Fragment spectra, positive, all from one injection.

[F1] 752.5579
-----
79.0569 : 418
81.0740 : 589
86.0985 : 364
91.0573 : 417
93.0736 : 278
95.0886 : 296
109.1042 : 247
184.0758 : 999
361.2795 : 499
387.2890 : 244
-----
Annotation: Best ion formula, uncertain: C43H79NO7P+. Retention time: 8.0 min.

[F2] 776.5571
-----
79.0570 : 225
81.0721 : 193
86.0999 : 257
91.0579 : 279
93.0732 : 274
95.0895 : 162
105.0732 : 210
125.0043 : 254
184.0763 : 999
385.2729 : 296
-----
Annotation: Best ion formula, uncertain: C45H79NO7P+. Some main peaks are unassigned, so the spectrum may be mixed. Retention time: 8.2 min.

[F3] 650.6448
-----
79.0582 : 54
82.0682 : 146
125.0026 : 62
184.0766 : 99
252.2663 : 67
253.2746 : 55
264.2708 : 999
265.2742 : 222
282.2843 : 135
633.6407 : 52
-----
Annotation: Likely formula C42H83NO3 ([M+H]+, ion C42H84NO3+). This scan alone may not settle the call. Retention time: 8.2 min.
Peak assignments: 264.2708 C18H34N+

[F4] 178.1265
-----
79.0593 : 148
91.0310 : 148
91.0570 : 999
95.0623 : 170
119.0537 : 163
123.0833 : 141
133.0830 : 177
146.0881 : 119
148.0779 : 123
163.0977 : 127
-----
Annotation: Neutral losses: C3H9N to 119.0537. Tentative formulas, best first: C8H20NOS+ 0.24. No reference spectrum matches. Retention time: 8.4 min.

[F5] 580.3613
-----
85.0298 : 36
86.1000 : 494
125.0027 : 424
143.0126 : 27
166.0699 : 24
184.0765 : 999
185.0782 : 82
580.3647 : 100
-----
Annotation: Likely formula C28H54NO9P ([M+H]+, ion C28H55NO9P+). This scan alone may not settle the call. Retention time: 8.7 min.

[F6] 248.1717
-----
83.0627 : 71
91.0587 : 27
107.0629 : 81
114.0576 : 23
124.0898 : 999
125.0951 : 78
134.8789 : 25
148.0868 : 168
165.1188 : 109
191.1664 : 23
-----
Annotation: Best ion formula, uncertain: C12H19N6+. What was isolated is the M+1 isotope of that ion. Retention time: 8.7 min.

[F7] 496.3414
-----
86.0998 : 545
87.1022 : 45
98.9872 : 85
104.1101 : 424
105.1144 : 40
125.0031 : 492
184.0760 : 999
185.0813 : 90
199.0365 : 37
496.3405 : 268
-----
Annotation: Ion formula C24H51NO7P+; adduct and structure open. This scan alone may not settle the call. Retention time: 8.8 min.

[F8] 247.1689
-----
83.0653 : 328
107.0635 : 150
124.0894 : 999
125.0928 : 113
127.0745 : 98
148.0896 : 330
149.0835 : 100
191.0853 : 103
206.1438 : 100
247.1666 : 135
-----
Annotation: Ion formula C12H19N6+; adduct and structure open. This scan alone may not settle the call. Some main peaks are unassigned, so the spectrum may be mixed. Retention time: 8.9 min.

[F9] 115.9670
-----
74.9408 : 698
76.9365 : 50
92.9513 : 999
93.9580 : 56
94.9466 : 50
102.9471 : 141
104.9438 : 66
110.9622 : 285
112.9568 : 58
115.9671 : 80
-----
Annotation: Likely inorganic or metal-containing ion. Retention time: 8.9 min.

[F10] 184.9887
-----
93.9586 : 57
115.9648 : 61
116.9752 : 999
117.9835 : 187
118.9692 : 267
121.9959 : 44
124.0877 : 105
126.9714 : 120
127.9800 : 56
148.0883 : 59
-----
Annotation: Likely inorganic or metal-containing ion. Retention time: 8.9 min.

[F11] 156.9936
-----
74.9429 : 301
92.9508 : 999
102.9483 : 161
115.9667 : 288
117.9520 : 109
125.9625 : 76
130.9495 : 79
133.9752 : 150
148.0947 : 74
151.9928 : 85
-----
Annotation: Likely inorganic or metal-containing ion. This scan alone may not settle the call. Retention time: 9.0 min.

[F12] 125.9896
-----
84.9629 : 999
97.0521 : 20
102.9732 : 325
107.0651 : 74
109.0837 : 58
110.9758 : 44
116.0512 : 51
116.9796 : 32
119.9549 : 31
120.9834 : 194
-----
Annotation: Likely inorganic or metal-containing ion. Retention time: 9.2 min.

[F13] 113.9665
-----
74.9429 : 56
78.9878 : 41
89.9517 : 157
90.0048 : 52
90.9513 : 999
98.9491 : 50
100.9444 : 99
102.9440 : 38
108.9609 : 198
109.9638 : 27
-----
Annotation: Likely inorganic or metal-containing ion. This scan alone may not settle the call. Retention time: 9.2 min.

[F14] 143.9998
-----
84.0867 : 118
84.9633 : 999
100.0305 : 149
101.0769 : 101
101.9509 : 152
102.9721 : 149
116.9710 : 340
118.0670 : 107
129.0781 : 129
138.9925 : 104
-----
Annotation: Likely inorganic or metal-containing ion. This scan alone may not settle the call. Retention time: 9.2 min.

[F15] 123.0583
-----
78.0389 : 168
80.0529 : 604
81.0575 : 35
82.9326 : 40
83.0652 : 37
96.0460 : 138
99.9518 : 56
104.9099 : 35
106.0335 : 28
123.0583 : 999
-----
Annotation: Neutral losses: HNCO to 80.0529. Low-mass fragments fit 96.0460 C5H6NO+. Formula: undetermined. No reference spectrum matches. Retention time: 9.4 min.

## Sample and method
Sample origin: Mus musculus
MS platform: maXis
Study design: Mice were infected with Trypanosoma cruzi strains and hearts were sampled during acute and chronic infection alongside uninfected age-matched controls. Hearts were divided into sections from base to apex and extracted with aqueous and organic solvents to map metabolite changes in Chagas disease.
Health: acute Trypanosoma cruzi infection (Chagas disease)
Material: heart tissue
Study: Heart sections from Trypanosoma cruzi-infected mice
